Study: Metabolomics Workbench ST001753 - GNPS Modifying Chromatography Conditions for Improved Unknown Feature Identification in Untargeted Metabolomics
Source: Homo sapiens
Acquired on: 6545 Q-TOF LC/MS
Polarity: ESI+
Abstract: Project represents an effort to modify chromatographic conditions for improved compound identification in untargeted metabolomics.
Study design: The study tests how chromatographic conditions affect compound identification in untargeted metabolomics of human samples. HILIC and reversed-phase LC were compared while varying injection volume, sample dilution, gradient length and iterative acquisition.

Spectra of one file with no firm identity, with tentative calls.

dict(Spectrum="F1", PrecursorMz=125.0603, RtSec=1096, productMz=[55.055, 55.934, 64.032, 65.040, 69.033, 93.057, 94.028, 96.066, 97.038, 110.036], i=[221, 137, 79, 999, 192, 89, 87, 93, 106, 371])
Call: Losses from the precursor: C2H4O2 to 65.040. Fragments with one fitting formula: 69.033 C4H5O+.

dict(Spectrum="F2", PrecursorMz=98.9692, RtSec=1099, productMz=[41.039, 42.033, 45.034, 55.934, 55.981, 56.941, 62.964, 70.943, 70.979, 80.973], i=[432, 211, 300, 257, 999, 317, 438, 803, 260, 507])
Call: Reads as inorganic or metal-containing ion. (p = 0.80)

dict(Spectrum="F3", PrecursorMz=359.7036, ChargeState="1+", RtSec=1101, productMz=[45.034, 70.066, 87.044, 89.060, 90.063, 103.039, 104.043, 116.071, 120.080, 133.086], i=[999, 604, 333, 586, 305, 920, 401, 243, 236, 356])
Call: Fragments with one fitting formula: 133.086 C6H13O3+, 116.071 C5H10NO2+, 103.039 C4H7O3+, 89.060 C4H9O2+, 87.044 C4H7O2+.

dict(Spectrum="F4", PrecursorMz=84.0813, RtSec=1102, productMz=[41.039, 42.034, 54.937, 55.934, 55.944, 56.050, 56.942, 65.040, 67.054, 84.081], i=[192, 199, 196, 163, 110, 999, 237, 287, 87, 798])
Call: Ion C5H10N+, likely [M+H]+ of C5H9N; structure open. (p = 0.84).
Assigned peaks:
  41.039: C3H5+ (loss of C2H5N)
  42.034: C2H4N+ (loss of C3H6)
  56.050: C3H6N+ (loss of C2H4)
  67.054: C5H7+ (loss of NH3)
  84.081: precursor
Possible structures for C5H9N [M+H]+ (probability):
  Pentanenitrile, CCCCC#N (22%)
  1,2,3,6-Tetrahydropyridine, C1=CCNCC1 (8%)
  Tetrahydropyridine, C1=CNCCC1 (3%)
  not listed (67%)

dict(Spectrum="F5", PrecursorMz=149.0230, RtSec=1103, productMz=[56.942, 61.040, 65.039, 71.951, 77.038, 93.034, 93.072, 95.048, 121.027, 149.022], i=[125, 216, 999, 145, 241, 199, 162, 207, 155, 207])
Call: Ion formula probably C8H5O3+. (p = 0.69).
Assigned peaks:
  65.039: C5H5+ (loss of C3O3)
  77.038: C6H5+ (loss of C2O3)
  93.034: C6H5O+ (loss of C2O2)
  121.027: C7H5O2+ (loss of CO)
  149.022: precursor

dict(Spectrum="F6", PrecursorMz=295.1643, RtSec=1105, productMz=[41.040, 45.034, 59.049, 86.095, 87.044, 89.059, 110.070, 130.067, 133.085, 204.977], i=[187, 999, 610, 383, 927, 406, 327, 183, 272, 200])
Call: Ranked ion formulas (unconfirmed): C15H23N2O4+ 0.13. Fragments with one fitting formula: 133.085 C6H13O3+, 89.059 C4H9O2+, 87.044 C4H7O2+, 59.049 C3H7O+, 45.034 C2H5O+.

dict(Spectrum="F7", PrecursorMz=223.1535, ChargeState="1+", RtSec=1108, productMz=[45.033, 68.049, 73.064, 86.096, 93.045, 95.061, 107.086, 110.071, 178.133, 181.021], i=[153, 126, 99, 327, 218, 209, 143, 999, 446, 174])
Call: Losses from the precursor: CH3NO to 178.133. Fragments with one fitting formula: 110.071 C5H8N3+, 107.086 C8H11+, 68.049 C4H6N+, 45.033 C2H5O+.

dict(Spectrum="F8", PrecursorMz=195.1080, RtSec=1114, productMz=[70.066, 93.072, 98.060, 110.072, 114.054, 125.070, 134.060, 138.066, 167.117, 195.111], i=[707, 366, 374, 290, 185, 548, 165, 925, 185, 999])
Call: No confident match or formula.

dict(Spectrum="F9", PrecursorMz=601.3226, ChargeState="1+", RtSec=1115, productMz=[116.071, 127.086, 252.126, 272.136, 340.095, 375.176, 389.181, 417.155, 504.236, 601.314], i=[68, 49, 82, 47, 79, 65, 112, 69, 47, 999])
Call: Fragments with one fitting formula: 127.086 C6H11N2O+, 116.071 C5H10NO2+.

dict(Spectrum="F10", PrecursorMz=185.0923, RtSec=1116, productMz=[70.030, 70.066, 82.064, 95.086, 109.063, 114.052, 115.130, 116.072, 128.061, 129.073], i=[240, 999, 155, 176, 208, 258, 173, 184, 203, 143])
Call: Ion C8H13N2O3+, likely [M+H]+ of C8H12N2O3; structure open.

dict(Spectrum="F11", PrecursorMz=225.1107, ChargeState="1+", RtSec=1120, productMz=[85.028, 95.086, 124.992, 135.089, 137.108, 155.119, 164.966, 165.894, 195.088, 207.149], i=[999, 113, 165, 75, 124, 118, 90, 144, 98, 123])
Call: Fragments with one fitting formula: 95.086 C7H11+, 85.028 C4H5O2+.

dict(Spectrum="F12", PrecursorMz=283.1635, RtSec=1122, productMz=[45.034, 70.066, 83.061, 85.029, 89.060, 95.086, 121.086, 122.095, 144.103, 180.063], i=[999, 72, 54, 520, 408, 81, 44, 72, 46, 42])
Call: Fragments with one fitting formula: 95.086 C7H11+, 89.060 C4H9O2+, 85.029 C4H5O2+.

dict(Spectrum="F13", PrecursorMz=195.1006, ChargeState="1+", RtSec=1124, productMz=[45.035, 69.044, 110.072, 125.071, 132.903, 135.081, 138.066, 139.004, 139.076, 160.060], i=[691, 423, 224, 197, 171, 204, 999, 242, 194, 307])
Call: Fragments with one fitting formula: 139.076 C8H11O2+, 138.066 C6H8N3O+.

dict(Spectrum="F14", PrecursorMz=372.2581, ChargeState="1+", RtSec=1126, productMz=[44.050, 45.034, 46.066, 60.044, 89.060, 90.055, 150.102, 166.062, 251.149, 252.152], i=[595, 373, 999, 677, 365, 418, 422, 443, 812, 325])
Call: Fragments with one fitting formula: 90.055 C3H8NO2+, 89.060 C4H9O2+, 60.044 C2H6NO+.

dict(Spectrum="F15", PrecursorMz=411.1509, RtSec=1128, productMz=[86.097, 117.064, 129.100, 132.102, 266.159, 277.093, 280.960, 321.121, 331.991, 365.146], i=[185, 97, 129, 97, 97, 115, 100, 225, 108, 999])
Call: Losses from the precursor: CH2O2 to 365.146. Fragments with one fitting formula: 132.102 C6H14NO2+.
